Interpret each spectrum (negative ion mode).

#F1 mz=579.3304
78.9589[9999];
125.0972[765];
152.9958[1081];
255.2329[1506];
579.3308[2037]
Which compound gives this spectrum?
Probably PA 25:1;O2, C28H53O10P, as [M-H]-.
Annotated peaks: m/z 78.9589 O3P-; m/z 125.0972 C8H13O-; m/z 152.9958 C3H6O5P-; m/z 255.2329 C16H31O2-; m/z 579.3308 precursor

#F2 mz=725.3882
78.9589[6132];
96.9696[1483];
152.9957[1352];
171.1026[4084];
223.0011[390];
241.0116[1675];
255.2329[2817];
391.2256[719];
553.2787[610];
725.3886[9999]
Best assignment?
A weak lead: PI 25:1;O, C34H63O14P, [M-H]-.
Annotated peaks: m/z 78.9589 O3P-; m/z 96.9696 H2O4P-; m/z 152.9957 C3H6O5P-; m/z 171.1026 C9H15O3-; m/z 223.0011 C6H8O7P-; m/z 241.0116 C6H10O8P-; m/z 255.2329 C16H31O2-; m/z 391.2256 C19H36O6P-; m/z 553.2787 C25H46O11P-; m/z 725.3886 precursor

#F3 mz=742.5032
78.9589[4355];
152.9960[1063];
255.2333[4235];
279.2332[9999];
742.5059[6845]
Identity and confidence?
Ion C40H73NO9P-, likely [M-H]- of C40H74NO9P; structure open. Likely class: Glycerophospholipids.
Possible structures for C40H74NO9P [M-H]- (probability): 0.06 CCCCCC=CCC=CCCCCCCCC(=O)OC(COC(=O)CCCCCCCCCCCCCCC)COP(=O)(O)OCCNC=O (in silico); 0.03 CCCCCC=CCC=CCCCCCCCC(=O)OC(COC(=O)CCCCCCCCCCCCCCC)COP(=O)(O)OCC(N)C=O (in silico); 0.91 something else
Annotated peaks: m/z 78.9589 O3P-; m/z 152.9960 C3H6O5P-; m/z 255.2333 C16H31O2-; m/z 279.2332 C18H31O2-; m/z 742.5059 precursor

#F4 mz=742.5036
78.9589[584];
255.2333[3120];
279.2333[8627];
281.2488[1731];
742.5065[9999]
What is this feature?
Ion C40H73NO9P-, likely [M-H]- of C40H74NO9P; structure open.
Possible structures for C40H74NO9P [M-H]- (probability): 0.06 CCCCCC=CCC=CCCCCCCCC(=O)OC(COC(=O)CCCCCCCCCCCCCCC)COP(=O)(O)OCCNC=O (in silico); 0.03 CCCCCC=CCC=CCCCCCCCC(=O)OC(COC(=O)CCCCCCCCCCCCCCC)COP(=O)(O)OCC(N)C=O (in silico); 0.91 something else
Annotated peaks: m/z 78.9589 O3P-; m/z 255.2333 C16H31O2-; m/z 279.2333 C18H31O2-; m/z 281.2488 C18H33O2-; m/z 742.5065 precursor

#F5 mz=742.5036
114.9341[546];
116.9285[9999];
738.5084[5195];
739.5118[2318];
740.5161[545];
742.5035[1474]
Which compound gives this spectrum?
Ion formula probably C40H73NO9P-. A better scan would help confirm this. Some main peaks are unassigned, so the spectrum may be mixed.

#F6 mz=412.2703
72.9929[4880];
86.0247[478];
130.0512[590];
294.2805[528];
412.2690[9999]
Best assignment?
Ion formula probably C22H38NO6-.
Annotated peaks: m/z 72.9929 C2HO3-; m/z 86.0247 C3H4NO2-; m/z 130.0512 C5H8NO3-; m/z 294.2805 C19H36NO-; m/z 412.2690 precursor

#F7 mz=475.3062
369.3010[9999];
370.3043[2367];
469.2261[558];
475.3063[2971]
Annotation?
The ion is C28H43O6-. A better scan would help confirm this.

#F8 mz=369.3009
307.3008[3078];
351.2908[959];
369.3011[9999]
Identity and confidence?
Likely Docosanedioate, O=C(O)CCCCCCCCCCCCCCCCCCCCC(=O)O or a close isomer (C22H42O4, [M-H]-). Likely class: Fatty Acyls.
Possible structures for C22H42O4 [M-H]- (probability): 0.75 Docosanedioate, O=C(O)CCCCCCCCCCCCCCCCCCCCC(=O)O; 0.25 something else
Annotated peaks: m/z 307.3008 C21H39O-; m/z 351.2908 C22H39O3-; m/z 369.3011 precursor

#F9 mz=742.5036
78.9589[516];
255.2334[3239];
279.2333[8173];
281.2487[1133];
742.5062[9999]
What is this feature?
Ion C40H73NO9P-, likely [M-H]- of C40H74NO9P; structure open. Likely class: Glycerophospholipids.
Possible structures for C40H74NO9P [M-H]- (probability): 0.06 CCCCCC=CCC=CCCCCCCCC(=O)OC(COC(=O)CCCCCCCCCCCCCCC)COP(=O)(O)OCCNC=O (in silico); 0.03 CCCCCC=CCC=CCCCCCCCC(=O)OC(COC(=O)CCCCCCCCCCCCCCC)COP(=O)(O)OCC(N)C=O (in silico); 0.91 something else
Annotated peaks: m/z 78.9589 O3P-; m/z 255.2334 C16H31O2-; m/z 279.2333 C18H31O2-; m/z 281.2487 C18H33O2-; m/z 742.5062 precursor

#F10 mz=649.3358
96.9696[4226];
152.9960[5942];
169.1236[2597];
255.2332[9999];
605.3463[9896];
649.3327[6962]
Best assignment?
A weak lead: PA 28:3;O4, C31H55O12P, [M-H]-. A better scan would help confirm this.
Annotated peaks: m/z 96.9696 H2O4P-; m/z 152.9960 C3H6O5P-; m/z 169.1236 C10H17O2-; m/z 255.2332 C16H31O2-; m/z 605.3463 C30H54O10P-; m/z 649.3327 precursor

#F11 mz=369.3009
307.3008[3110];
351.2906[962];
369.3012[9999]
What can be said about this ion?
Likely Docosanedioate, O=C(O)CCCCCCCCCCCCCCCCCCCCC(=O)O or a close isomer (C22H42O4, [M-H]-).
Possible structures for C22H42O4 [M-H]- (probability): 0.75 Docosanedioate, O=C(O)CCCCCCCCCCCCCCCCCCCCC(=O)O; 0.25 something else
Annotated peaks: m/z 307.3008 C21H39O-; m/z 351.2906 C22H39O3-; m/z 369.3012 precursor

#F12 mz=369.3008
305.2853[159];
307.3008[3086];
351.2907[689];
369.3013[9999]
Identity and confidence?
Likely Docosanedioate, O=C(O)CCCCCCCCCCCCCCCCCCCCC(=O)O or a close isomer (C22H42O4, [M-H]-).
Possible structures for C22H42O4 [M-H]- (probability): 0.75 Docosanedioate, O=C(O)CCCCCCCCCCCCCCCCCCCCC(=O)O; 0.25 something else
Annotated peaks: m/z 305.2853 C21H37O-; m/z 307.3008 C21H39O-; m/z 351.2907 C22H39O3-; m/z 369.3013 precursor

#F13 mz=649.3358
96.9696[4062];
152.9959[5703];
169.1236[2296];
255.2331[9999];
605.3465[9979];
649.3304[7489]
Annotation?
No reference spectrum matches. Tentative formulas, best first: C31H54O12P- (score 0.74, explains 100%). Top candidate: [M-H]- of C31H55O12P. If C31H54O12P-: fragment formulas: 605.3465 C30H54O10P-, 255.2331 C16H31O2-, 169.1236 C10H17O2-, 152.9959 C3H6O5P-, 96.9696 H2O4P-. Neutral losses: CO2 to 605.3465.

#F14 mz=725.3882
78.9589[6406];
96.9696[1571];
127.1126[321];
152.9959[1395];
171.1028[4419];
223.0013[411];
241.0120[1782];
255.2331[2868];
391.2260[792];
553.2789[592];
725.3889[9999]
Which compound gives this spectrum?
A weak lead: PI 25:1;O, C34H63O14P, [M-H]-.
Annotated peaks: m/z 78.9589 O3P-; m/z 96.9696 H2O4P-; m/z 127.1126 C8H15O-; m/z 152.9959 C3H6O5P-; m/z 171.1028 C9H15O3-; m/z 223.0013 C6H8O7P-; m/z 241.0120 C6H10O8P-; m/z 255.2331 C16H31O2-; m/z 391.2260 C19H36O6P-; m/z 553.2789 C25H46O11P-; m/z 725.3889 precursor

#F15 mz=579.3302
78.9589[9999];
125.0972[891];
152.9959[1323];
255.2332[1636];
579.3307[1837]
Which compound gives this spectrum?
Probably PA 25:1;O2, C28H53O10P, as [M-H]-.
Annotated peaks: m/z 78.9589 O3P-; m/z 125.0972 C8H13O-; m/z 152.9959 C3H6O5P-; m/z 255.2332 C16H31O2-; m/z 579.3307 precursor

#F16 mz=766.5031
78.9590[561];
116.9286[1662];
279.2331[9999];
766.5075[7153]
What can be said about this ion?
Ion C42H73NO9P-, likely [M-H]- of C42H74NO9P; structure open.
Annotated peaks: m/z 78.9590 O3P-; m/z 279.2331 C18H31O2-; m/z 766.5075 precursor

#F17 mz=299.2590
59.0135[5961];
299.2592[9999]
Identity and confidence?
The ion is C18H35O3-. A better scan would help confirm this.
Annotated peaks: m/z 59.0135 C2H3O2-; m/z 299.2592 precursor

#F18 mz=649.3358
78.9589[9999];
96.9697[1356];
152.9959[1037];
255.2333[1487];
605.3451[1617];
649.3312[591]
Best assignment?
A weak lead: PA 28:3;O4, C31H55O12P, [M-H]-.
Annotated peaks: m/z 78.9589 O3P-; m/z 96.9697 H2O4P-; m/z 152.9959 C3H6O5P-; m/z 255.2333 C16H31O2-; m/z 605.3451 C30H54O10P-; m/z 649.3312 precursor

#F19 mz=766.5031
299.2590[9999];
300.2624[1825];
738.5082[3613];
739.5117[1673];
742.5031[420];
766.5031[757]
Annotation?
Ion formula probably C42H73NO9P-. A better scan would help confirm this.
Annotated peaks: m/z 299.2590 C18H35O3-; m/z 738.5082 C41H73NO8P-; m/z 766.5031 precursor

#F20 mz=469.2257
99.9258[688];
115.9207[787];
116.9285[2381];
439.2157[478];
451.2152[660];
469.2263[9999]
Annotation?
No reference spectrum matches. No formula scored well. Neutral losses: H2O to 451.2152, CH2O to 439.2157.

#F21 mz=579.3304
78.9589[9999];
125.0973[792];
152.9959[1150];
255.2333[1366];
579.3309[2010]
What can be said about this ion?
Probably PA 25:1;O2, C28H53O10P, as [M-H]-.
Annotated peaks: m/z 78.9589 O3P-; m/z 125.0973 C8H13O-; m/z 152.9959 C3H6O5P-; m/z 255.2333 C16H31O2-; m/z 579.3309 precursor

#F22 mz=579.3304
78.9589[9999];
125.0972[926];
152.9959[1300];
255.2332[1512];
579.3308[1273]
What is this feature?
Probably PA 25:1;O2, C28H53O10P, as [M-H]-.
Annotated peaks: m/z 78.9589 O3P-; m/z 125.0972 C8H13O-; m/z 152.9959 C3H6O5P-; m/z 255.2332 C16H31O2-; m/z 579.3308 precursor

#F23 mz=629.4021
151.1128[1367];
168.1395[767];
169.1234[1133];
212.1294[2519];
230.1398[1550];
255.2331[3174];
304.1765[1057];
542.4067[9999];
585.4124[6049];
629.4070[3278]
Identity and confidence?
Ion C32H57N2O10-, likely [M-H]- of C32H58N2O10; structure open.
Annotated peaks: m/z 151.1128 C10H15O-; m/z 168.1395 C10H18NO-; m/z 169.1234 C10H17O2-; m/z 212.1294 C11H18NO3-; m/z 230.1398 C11H20NO4-; m/z 255.2331 C16H31O2-; m/z 304.1765 C14H26NO6-; m/z 542.4067 C30H56NO7-; m/z 585.4124 C31H57N2O8-; m/z 629.4070 precursor

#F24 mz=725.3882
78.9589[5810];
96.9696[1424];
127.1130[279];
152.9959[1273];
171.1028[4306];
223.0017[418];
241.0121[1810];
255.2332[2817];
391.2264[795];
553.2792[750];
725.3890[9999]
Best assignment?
A weak lead: PI 25:1;O, C34H63O14P, [M-H]-.
Annotated peaks: m/z 78.9589 O3P-; m/z 96.9696 H2O4P-; m/z 127.1130 C8H15O-; m/z 152.9959 C3H6O5P-; m/z 171.1028 C9H15O3-; m/z 223.0017 C6H8O7P-; m/z 241.0121 C6H10O8P-; m/z 255.2332 C16H31O2-; m/z 391.2264 C19H36O6P-; m/z 553.2792 C25H46O11P-; m/z 725.3890 precursor

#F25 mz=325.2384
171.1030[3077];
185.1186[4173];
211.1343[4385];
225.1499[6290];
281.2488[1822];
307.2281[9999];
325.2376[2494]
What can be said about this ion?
Ion C19H33O4-, likely [M-H]- of C19H34O4; structure open.
Annotated peaks: m/z 171.1030 C9H15O3-; m/z 185.1186 C10H17O3-; m/z 211.1343 C12H19O3-; m/z 225.1499 C13H21O3-; m/z 281.2488 C18H33O2-; m/z 307.2281 C19H31O3-; m/z 325.2376 precursor
